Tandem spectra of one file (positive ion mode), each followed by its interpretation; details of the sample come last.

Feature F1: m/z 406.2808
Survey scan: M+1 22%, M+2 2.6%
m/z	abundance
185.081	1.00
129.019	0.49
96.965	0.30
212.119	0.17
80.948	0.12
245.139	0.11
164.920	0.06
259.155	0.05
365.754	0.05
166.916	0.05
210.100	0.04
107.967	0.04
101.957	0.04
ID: Tentatively CCCCCCOC(=O)C(O)(CC(=O)OCCCC)CC(=O)OCCCC or a related isomer (C20H36O7, [M+NH4]+). Likely class: Carboxylic acids and derivatives. Elutes at 2.0 min. Energy setting: 27.5.
Ranked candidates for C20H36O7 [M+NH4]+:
- CCCCCCOC(=O)C(O)(CC(=O)OCCCC)CC(=O)OCCCC 41%
- CCCCCCOC(=O)CC(O)(CC(=O)OCCCC)C(=O)OCCCC (in silico) 7%
- not listed 52%
Fragment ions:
- 129.019 C5H5O4+
- 185.081 C9H13O4+
- 245.139 C12H21O5+ (C8H19NO2 lost)
- 259.155 C13H23O5+ (C7H17NO2 lost)

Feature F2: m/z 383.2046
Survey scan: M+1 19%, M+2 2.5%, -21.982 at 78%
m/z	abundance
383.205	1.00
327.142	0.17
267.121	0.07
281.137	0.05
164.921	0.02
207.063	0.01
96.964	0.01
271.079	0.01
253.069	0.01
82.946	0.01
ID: [M+Na]+ of C18H32O7, probably Tributyl citrate, CCCCOC(=O)CC(O)(CC(=O)OCCCC)C(=O)OCCCC. Likely class: Carboxylic acids and derivatives. Elutes at 2.1 min. Energy setting: 27.5.
Ranked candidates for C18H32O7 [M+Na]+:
- Tributyl citrate, CCCCOC(=O)CC(O)(CC(=O)OCCCC)C(=O)OCCCC 88%
- tris(2-methylpropyl) 2-hydroxypropane-1,2,3-tricarboxylate, CC(C)COC(=O)CC(O)(CC(=O)OCC(C)C)C(=O)OCC(C)C 6%
- not listed 6%
Fragment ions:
- 207.063 C9H12NaO4+ (C9H20O3 lost)
- 267.121 C12H20NaO5+ (C6H12O2 lost)
- 281.137 C13H22NaO5+ (C5H10O2 lost)
- 327.142 C14H24NaO7+ (C4H8 lost)
- 383.205 precursor

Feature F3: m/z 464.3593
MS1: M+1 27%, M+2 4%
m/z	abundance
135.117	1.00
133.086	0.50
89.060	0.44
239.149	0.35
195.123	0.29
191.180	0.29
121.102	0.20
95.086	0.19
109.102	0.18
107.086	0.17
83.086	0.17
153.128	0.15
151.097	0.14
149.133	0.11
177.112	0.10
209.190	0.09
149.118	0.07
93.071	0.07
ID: Tentative composition C24H50NO7+. This spectrum alone may not be enough to confirm it. Elutes at 2.1 min. Energy setting: 27.5.
Ranked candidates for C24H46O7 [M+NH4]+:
- Tetraethylene glycol di(2-ethylhexanoate), CCCCC(CC)C(=O)OCCOCCOCCOCCOC(=O)C(CC)CCCC 48%
- 2-[2-[2-(2-octanoyloxyethoxy)ethoxy]ethoxy]ethyl octanoate, CCCCCCCC(=O)OCCOCCOCCOCCOC(=O)CCCCCCC 3%
- not listed 49%
Fragment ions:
- 83.086 C6H11+
- 93.071 C7H9+
- 95.086 C7H11+
- 107.086 C8H11+
- 109.102 C8H13+
- 151.097 C6H15O4+
- 153.128 C10H17O+
- 191.180 C14H23+
- 195.123 C8H19O5+
- 209.190 C14H25O+
- 239.149 C10H23O6+

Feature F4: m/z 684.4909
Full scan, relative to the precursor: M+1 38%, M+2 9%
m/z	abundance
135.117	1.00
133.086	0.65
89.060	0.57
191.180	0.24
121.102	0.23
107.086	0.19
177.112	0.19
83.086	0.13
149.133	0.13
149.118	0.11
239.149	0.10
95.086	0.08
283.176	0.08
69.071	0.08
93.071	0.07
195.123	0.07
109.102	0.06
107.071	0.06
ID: C34H70NO12+; most likely C34H66O12 as [M+NH4]+. No structure assigned. Elutes at 2.0 min. Energy setting: 27.5.
Ranked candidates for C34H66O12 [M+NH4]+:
- CC(C)CC(C)(C#CC(C)(CC(C)C)OCCOCCOCCOCCOCCO)OCCOCCOCCOCCOCCO 35%
- not listed 65%
Fragment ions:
- 69.071 C5H9+
- 83.086 C6H11+
- 89.060 C4H9O2+
- 93.071 C7H9+
- 95.086 C7H11+
- 107.071 C4H11O3+
- 107.086 C8H11+
- 109.102 C8H13+
- 133.086 C6H13O3+
- 177.112 C8H17O4+
- 191.180 C14H23+
- 195.123 C8H19O5+
- 239.149 C10H23O6+
- 283.176 C12H27O7+

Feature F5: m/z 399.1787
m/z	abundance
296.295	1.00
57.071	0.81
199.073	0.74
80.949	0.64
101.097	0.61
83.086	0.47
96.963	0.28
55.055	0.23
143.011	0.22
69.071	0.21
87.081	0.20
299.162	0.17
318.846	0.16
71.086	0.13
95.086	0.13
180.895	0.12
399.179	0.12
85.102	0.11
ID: Ion formula C18H32KO7+; adduct and structure open. Likely class: Carboxylic acids and derivatives. Another ion of the same compound would help confirm this. The spectrum may be mixed. Elutes at 2.0 min. Energy setting: 27.5.
Fragment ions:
- 55.055 C4H7+
- 57.071 C4H9+
- 69.071 C5H9+
- 71.086 C5H11+
- 83.086 C6H11+
- 85.102 C6H13+
- 87.081 C5H11O+
- 95.086 C7H11+
- 101.097 C6H13O+
- 143.011 C4H8KO3+
- 199.073 C8H16KO3+
- 399.179 precursor

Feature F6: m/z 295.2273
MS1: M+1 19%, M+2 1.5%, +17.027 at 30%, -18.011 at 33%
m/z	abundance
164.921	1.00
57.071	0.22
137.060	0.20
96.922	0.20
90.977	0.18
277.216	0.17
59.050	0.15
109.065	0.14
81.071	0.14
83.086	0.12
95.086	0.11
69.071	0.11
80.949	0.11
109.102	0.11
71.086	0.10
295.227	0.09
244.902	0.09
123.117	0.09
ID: C18H31O3+; most likely C18H30O3 as [M+H]+. No structure assigned. Much of the strong signal is not assigned to this ion. Elutes at 2.0 min. Energy setting: 27.5.

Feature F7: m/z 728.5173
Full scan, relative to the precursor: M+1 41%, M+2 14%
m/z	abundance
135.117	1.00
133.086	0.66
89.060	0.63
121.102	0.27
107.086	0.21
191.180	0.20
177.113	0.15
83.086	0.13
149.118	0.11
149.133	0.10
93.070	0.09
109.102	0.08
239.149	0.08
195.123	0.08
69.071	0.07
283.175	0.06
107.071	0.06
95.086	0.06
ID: Tentative composition C36H74NO13+. This spectrum alone may not be enough to confirm it. Elutes at 2.0 min. Energy setting: 27.5.
Ranked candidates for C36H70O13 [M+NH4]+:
- CCCCCCCCCC(=O)OCCOCCOCCOCCOCCOCCOCCOCCOCCOCCOC(=O)CCCCC 12%
- CCCCC(CC)C(=O)OCCOCCOCCOCCOCCOCCOCCOCCOCCOCCOC(=O)C(CC)CCCC 8%
- CCCCCCCC(=O)OCCOCCOCCOCCOCCOCCOCCOCCOCCOCCOC(=O)C(CC)CCCC 4%
- not listed 76%
Fragment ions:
- 69.071 C5H9+
- 83.086 C6H11+
- 89.060 C4H9O2+
- 93.070 C7H9+
- 95.086 C7H11+
- 107.071 C4H11O3+
- 107.086 C8H11+
- 109.102 C8H13+
- 133.086 C6H13O3+
- 177.113 C8H17O4+
- 191.180 C14H23+
- 195.123 C8H19O5+
- 283.175 C12H27O7+

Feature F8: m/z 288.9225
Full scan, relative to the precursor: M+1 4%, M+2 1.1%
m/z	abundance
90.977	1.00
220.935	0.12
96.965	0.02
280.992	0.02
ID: Likely inorganic or metal-containing ion. This scan alone may not settle the call. Elutes at 2.0 min. Energy setting: 27.5.

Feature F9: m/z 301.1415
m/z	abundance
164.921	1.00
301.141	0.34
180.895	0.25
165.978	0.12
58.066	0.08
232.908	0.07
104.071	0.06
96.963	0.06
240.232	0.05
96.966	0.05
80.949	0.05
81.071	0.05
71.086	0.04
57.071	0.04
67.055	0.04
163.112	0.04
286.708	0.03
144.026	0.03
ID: Ion formula C16H22NaO4+; adduct and structure open. Another ion of the same compound would help confirm this. The spectrum may be mixed. Elutes at 2.1 min. Energy setting: 27.5.

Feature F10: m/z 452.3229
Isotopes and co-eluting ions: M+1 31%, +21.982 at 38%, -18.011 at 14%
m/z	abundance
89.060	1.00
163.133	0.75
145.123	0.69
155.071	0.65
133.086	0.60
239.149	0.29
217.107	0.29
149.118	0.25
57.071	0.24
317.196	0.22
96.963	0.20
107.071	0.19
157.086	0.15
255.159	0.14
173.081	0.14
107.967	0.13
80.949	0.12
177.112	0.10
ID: [M+NH4]+ of C22H42O8, probably Bis[2-(2-butoxyethoxy)ethyl] hexandioate, CCCCOCCOCCOC(=O)CCCCC(=O)OCCOCCOCCCC. Elutes at 2.1 min. Energy setting: 27.5.
Ranked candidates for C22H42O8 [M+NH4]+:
- Bis[2-(2-butoxyethoxy)ethyl] hexandioate, CCCCOCCOCCOC(=O)CCCCC(=O)OCCOCCOCCCC 72%
- not listed 28%
Fragment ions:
- 57.071 C4H9+ (piece *CCCC)
- 89.060 C4H9O2+
- 107.071 C4H11O3+
- 133.086 C6H13O3+
- 145.123 C8H17O2+ (piece *CCOCCOCCCC)
- 155.071 C8H11O3+
- 157.086 C8H13O3+
- 163.133 C8H19O3+ (piece *OCCOCCOCCCC)
- 173.081 C8H13O4+
- 177.112 C8H17O4+

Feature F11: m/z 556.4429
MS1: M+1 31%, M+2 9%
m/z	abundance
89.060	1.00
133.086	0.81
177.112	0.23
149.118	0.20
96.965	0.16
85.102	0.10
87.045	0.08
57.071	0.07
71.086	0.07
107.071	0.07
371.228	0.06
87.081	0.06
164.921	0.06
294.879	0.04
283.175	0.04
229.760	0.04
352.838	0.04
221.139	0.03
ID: Tentatively Octaethylene glycol monododecyl ether, CCCCCCCCCCCCOCCOCCOCCOCCOCCOCCOCCOCCO or a related isomer (C28H58O9, [M+NH4]+). Likely class: Organooxygen compounds. Elutes at 2.1 min. Energy setting: 27.5.
Ranked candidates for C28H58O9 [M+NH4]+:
- Octaethylene glycol monododecyl ether, CCCCCCCCCCCCOCCOCCOCCOCCOCCOCCOCCOCCO 68%
- not listed 32%
Fragment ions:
- 57.071 C4H9+
- 71.086 C5H11+
- 85.102 C6H13+
- 87.045 C4H7O2+
- 87.081 C5H11O+
- 89.060 C4H9O2+
- 107.071 C4H11O3+
- 133.086 C6H13O3+
- 177.112 C8H17O4+
- 371.228 C16H35O9+ (C12H27N lost)

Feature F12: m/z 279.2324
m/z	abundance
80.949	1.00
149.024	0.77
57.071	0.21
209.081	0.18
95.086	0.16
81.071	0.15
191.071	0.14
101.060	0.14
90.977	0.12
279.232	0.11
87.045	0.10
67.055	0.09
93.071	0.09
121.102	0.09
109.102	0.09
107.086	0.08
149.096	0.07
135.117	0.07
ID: Ion formula C18H31O2+; adduct and structure open. This scan alone may not settle the call. Much of the strong signal is not assigned to this ion. The spectrum may be mixed. Elutes at 2.1 min. Energy setting: 27.5.

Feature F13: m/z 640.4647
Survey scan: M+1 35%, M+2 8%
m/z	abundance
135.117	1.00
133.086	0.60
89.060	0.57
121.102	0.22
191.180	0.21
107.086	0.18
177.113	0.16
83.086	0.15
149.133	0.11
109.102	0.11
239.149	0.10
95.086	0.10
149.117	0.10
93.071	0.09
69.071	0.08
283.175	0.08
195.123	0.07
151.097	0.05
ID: Tentative composition C32H66NO11+. This spectrum alone may not be enough to confirm it. Elutes at 2.0 min. Energy setting: 27.5.
Fragment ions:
- 69.071 C5H9+
- 83.086 C6H11+
- 89.060 C4H9O2+
- 93.071 C7H9+
- 95.086 C7H11+
- 107.086 C8H11+
- 109.102 C8H13+
- 133.086 C6H13O3+
- 151.097 C6H15O4+
- 177.113 C8H17O4+
- 191.180 C14H23+
- 195.123 C8H19O5+
- 239.149 C10H23O6+

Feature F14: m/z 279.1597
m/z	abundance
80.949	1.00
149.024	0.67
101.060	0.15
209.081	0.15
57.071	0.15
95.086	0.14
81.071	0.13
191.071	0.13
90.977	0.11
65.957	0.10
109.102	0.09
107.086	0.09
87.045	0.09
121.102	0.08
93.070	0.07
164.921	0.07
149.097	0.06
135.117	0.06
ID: C16H23O4+; most likely C16H22O4 as [M+H]+. No structure assigned. Likely class: Benzene and substituted derivatives. The spectrum may be mixed. Elutes at 2.1 min. Energy setting: 27.5.
Ranked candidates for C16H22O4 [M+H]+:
- Dibutyl phthalate, CCCCOC(=O)c1ccccc1C(=O)OCCCC 20%
- Dibutyl terephthalate, CCCCOC(=O)c1ccc(C(=O)OCCCC)cc1 12%
- Diisobutyl phthalate, CC(C)COC(=O)c1ccccc1C(=O)OCC(C)C 7%
- Di-tert-butyl phthalate, CC(C)(C)OC(=O)c1ccccc1C(=O)OC(C)(C)C 3%
- bis(2-methylpropyl) benzene-1,4-dicarboxylate, CC(C)COC(=O)c1ccc(C(=O)OCC(C)C)cc1 3%
- not listed 55%
Fragment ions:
- 57.071 C4H9+
- 81.071 C6H9+ (C10H14O4 lost)
- 87.045 C4H7O2+ (C12H16O2 lost)
- 93.070 C7H9+ (C9H14O4 lost)
- 95.086 C7H11+ (C9H12O4 lost)
- 101.060 C5H9O2+ (C11H14O2 lost)
- 107.086 C8H11+ (C8H12O4 lost)
- 109.102 C8H13+ (C8H10O4 lost)
- 149.024 C8H5O3+ (C8H18O lost)
- 149.097 C10H13O+ (C6H10O3 lost)
- 191.071 C11H11O3+ (C5H12O lost)
- 209.081 C11H13O4+ (C5H10 lost)

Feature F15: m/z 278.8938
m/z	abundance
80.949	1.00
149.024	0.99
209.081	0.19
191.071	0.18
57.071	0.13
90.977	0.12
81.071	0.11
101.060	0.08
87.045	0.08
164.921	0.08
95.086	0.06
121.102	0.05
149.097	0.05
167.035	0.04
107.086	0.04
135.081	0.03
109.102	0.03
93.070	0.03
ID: Low-mass fragments fit 57.071 C4H9+. The spectrum may be mixed. Elutes at 2.0 min. Energy setting: 27.5.

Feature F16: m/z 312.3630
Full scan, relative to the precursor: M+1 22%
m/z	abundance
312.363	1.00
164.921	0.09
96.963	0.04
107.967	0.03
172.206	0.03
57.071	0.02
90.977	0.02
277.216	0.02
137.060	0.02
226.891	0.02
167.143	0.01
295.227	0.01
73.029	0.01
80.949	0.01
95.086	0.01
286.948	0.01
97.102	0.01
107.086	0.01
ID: Tentative composition C21H46N+. This spectrum alone may not be enough to confirm it. Elutes at 2.1 min. Energy setting: 27.5.

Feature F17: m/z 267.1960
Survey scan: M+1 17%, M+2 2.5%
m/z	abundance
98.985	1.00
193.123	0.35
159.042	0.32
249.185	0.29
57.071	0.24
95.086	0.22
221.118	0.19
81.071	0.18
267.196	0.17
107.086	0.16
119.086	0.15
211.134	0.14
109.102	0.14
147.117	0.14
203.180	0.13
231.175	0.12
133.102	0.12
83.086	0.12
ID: Ion formula C16H27O3+; adduct and structure open. Elutes at 2.0 min. Energy setting: 27.5.
Ranked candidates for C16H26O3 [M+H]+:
- 3-[(E)-dodec-2-enyl]oxolane-2,5-dione, CCCCCCCCCC=CCC1CC(=O)OC1=O 11%
- not listed 89%
Fragment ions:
- 57.071 C4H9+
- 81.071 C6H9+ (C10H18O3 lost)
- 83.086 C6H11+ (C10H16O3 lost)
- 95.086 C7H11+ (C9H16O3 lost)
- 107.086 C8H11+ (C8H16O3 lost)
- 109.102 C8H13+ (C8H14O3 lost)
- 119.086 C9H11+ (C7H16O3 lost)
- 133.102 C10H13+ (C6H14O3 lost)
- 147.117 C11H15+ (C5H12O3 lost)
- 193.123 C12H17O2+ (C4H10O lost)
- 203.180 C15H23+ (CH2O2 + H2O lost)
- 211.134 C12H19O3+ (C4H8 lost)
- 231.175 C16H23O+ (2 H2O lost)
- 249.185 C16H25O2+ (H2O lost)
- 267.196 precursor

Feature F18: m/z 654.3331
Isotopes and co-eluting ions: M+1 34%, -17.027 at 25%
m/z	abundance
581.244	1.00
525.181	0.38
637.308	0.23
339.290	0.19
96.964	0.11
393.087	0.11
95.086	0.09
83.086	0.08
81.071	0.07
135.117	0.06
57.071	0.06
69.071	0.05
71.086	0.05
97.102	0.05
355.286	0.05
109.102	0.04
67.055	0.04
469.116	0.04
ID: Tentative composition C33H54NO8P2+. This spectrum alone may not be enough to confirm it. Elutes at 2.0 min. Energy setting: 27.5.
Ranked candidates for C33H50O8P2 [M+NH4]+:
- CC(C)(C)c1ccc(OP2(=O)OCC3(CO2)COP(=O)(Oc2ccc(C(C)(C)C)cc2C(C)(C)C)OC3)c(C(C)(C)C)c1 34%
- not listed 66%
Fragment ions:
- 57.071 C4H9+
- 67.055 C5H7+
- 69.071 C5H9+
- 71.086 C5H11+
- 81.071 C6H9+
- 83.086 C6H11+
- 95.086 C7H11+
- 97.102 C7H13+
- 109.102 C8H13+
- 355.286 C21H39O4+
- 525.181 C25H35O8P2+ (C8H19N lost)
- 581.244 C29H43O8P2+ (C4H11N lost)
- 637.308 C33H51O8P2+ (NH3 lost)

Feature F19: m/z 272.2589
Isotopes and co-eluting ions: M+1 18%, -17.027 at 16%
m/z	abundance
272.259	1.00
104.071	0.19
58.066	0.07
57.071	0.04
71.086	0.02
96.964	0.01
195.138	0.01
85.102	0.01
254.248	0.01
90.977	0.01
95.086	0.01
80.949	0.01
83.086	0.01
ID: Tentatively 2-(Dodecyldimethylammonio)acetate, CCCCCCCCCCCC[N+](C)(C)CC(=O)[O-] or a related isomer (C16H33NO2, [M+H]+). Likely class: Carboxylic acids and derivatives. Elutes at 2.0 min. Energy setting: 27.5.
Ranked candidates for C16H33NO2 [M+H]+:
- 2-(Dodecyldimethylammonio)acetate, CCCCCCCCCCCC[N+](C)(C)CC(=O)[O-] 69%
- not listed 31%
Fragment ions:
- 57.071 C4H9+
- 58.066 C3H8N+
- 71.086 C5H11+
- 104.071 C4H10NO2+ (C12H24 lost)
- 272.259 precursor

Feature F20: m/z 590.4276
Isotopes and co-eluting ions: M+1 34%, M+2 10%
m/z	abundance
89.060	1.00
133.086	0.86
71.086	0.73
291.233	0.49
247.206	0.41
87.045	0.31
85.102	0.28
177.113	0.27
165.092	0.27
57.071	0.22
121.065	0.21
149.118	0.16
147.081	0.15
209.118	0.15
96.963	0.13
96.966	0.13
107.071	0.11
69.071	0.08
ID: Tentatively CCCCCCCCCc1ccc(OCCOCCOCCOCCOCCOCCOCCOCCO)cc1 or a related isomer (C31H56O9, [M+NH4]+). Likely class: Phenol ethers. Elutes at 2.1 min. Energy setting: 27.5.
Ranked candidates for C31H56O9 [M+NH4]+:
- CCCCCCCCCc1ccc(OCCOCCOCCOCCOCCOCCOCCOCCO)cc1 42%
- CCCCCCC(C)(C)c1ccc(OCCOCCOCCOCCOCCOCCOCCOCCO)cc1 7%
- CCC(C)CCC(CC)c1ccc(OCCOCCOCCOCCOCCOCCOCCOCCO)cc1 3%
- not listed 48%
Fragment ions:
- 57.071 C4H9+
- 69.071 C5H9+
- 71.086 C5H11+
- 85.102 C6H13+
- 87.045 C4H7O2+
- 107.071 C4H11O3+
- 121.065 C8H9O+
- 147.081 C10H11O+
- 165.092 C10H13O2+
- 209.118 C12H17O3+
- 247.206 C17H27O+
- 291.233 C19H31O2+

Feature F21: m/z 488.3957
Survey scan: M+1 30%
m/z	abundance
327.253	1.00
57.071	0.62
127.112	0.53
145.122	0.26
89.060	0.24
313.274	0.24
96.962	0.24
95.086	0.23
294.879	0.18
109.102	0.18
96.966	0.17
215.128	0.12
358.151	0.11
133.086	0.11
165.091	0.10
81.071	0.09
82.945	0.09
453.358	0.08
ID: C27H54NO6+; most likely C27H50O6 as [M+NH4]+. No structure assigned. Elutes at 2.1 min. Energy setting: 27.5.
Fragment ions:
- 57.071 C4H9+
- 81.071 C6H9+
- 95.086 C7H11+
- 109.102 C8H13+
- 127.112 C8H15O+
- 145.122 C8H17O2+
- 165.091 C10H13O2+
- 215.128 C11H19O4+
- 313.274 C19H37O3+ (C8H17NO3 lost)
- 327.253 C19H35O4+ (C8H19NO2 lost)

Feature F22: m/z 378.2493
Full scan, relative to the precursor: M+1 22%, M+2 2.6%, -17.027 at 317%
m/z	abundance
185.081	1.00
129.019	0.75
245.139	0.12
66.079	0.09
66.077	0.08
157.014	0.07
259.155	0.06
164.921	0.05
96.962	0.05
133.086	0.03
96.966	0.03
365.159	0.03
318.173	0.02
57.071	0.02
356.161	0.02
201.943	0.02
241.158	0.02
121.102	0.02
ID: [M+NH4]+ of C18H32O7, probably Tributyl citrate, CCCCOC(=O)CC(O)(CC(=O)OCCCC)C(=O)OCCCC. Likely class: Carboxylic acids and derivatives. Elutes at 2.0 min. Energy setting: 27.5.
Ranked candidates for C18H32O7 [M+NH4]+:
- Tributyl citrate, CCCCOC(=O)CC(O)(CC(=O)OCCCC)C(=O)OCCCC 72%
- tris(2-methylpropyl) 2-hydroxypropane-1,2,3-tricarboxylate, CC(C)COC(=O)CC(O)(CC(=O)OCC(C)C)C(=O)OCC(C)C 5%
- dibutyl 2-(1-butylperoxyethenyl)-2-hydroxybutanedioate, C=C(OOCCCC)C(O)(CC(=O)OCCCC)C(=O)OCCCC 3%
- not listed 20%
Fragment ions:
- 129.019 C5H5O4+
- 157.014 C6H5O5+
- 185.081 C9H13O4+ (C9H23NO3 lost)
- 245.139 C12H21O5+ (piece *C(O)(CC(=O)OCCCC)C(=O)OCCCC)
- 259.155 C13H23O5+ (C5H13NO2 lost)

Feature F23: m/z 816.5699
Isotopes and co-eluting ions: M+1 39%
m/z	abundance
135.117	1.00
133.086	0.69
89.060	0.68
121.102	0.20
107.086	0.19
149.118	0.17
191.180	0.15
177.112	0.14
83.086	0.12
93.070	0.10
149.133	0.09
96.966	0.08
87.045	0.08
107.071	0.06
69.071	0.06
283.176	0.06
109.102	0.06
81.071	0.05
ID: Tentative composition C40H82NO15+. This spectrum alone may not be enough to confirm it. Elutes at 2.1 min. Energy setting: 27.5.
Ranked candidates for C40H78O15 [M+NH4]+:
- CCCCCCCC(=O)OCCOCCOCCOCCOCCOCCOCCOCCOCCOCCOCCOCCOC(=O)CCCCCCC 31%
- CCCCCCCCCC(=O)OCCOCCOCCOCCOCCOCCOCCOCCOCCOCCOCCOCCOC(=O)CCCCC 8%
- CCCCC(CC)C(=O)OCCOCCOCCOCCOCCOCCOCCOCCOCCOCCOCCOCCOC(=O)C(CC)CCCC 8%
- CCCCCCCC(=O)OCCOCCOCCOCCOCCOCCOCCOCCOCCOCCOCCOCCOC(=O)C(CC)CCCC 6%
- not listed 47%
Fragment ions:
- 69.071 C5H9+
- 81.071 C6H9+
- 83.086 C6H11+
- 87.045 C4H7O2+
- 89.060 C4H9O2+
- 93.070 C7H9+
- 107.071 C4H11O3+
- 107.086 C8H11+
- 109.102 C8H13+
- 133.086 C6H13O3+
- 177.112 C8H17O4+
- 191.180 C14H23+
- 283.176 C12H27O7+

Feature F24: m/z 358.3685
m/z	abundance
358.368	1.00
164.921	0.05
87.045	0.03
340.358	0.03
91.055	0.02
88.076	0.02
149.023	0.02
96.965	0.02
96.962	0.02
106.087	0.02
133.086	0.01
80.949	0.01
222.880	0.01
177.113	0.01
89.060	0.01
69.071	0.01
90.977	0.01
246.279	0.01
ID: Ion formula C22H48NO2+; adduct and structure open. The spectrum may be mixed. Elutes at 2.1 min. Energy setting: 27.5.

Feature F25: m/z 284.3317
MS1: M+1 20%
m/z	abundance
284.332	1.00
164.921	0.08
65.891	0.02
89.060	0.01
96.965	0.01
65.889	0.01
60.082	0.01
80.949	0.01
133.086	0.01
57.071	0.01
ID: Tentative composition C19H42N+. This spectrum alone may not be enough to confirm it. Elutes at 2.0 min. Energy setting: 27.5.

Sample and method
Organism: Homo sapiens
MS platform: Thermo Q Exactive Orbitrap
Preparation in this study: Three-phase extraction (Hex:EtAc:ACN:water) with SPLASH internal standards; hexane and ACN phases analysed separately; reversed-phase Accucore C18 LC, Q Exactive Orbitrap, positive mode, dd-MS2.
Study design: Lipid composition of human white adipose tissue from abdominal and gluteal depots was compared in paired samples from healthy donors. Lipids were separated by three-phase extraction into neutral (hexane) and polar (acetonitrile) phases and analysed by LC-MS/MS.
Run details: material: adipose tissue; clinical group: healthy; extract: hexane phase (neutral lipids); sample source: Gluteal WAT
Data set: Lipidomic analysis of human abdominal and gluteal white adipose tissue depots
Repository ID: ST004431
